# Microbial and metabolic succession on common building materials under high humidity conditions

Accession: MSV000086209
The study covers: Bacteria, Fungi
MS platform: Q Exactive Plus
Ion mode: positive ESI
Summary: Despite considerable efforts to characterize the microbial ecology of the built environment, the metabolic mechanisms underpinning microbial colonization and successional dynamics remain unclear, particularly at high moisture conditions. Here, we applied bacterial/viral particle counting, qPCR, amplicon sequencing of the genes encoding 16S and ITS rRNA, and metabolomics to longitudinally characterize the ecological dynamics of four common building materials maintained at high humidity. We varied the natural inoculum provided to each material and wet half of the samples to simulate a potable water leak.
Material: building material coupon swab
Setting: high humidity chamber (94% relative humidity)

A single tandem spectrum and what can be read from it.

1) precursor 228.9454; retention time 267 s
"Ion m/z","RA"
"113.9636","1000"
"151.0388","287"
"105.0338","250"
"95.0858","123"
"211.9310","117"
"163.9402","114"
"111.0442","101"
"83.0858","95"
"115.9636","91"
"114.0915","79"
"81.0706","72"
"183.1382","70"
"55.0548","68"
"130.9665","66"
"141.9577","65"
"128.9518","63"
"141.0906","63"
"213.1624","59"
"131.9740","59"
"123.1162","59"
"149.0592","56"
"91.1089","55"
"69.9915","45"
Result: Reads as inorganic or metal-containing ion. This scan alone may not settle the call.
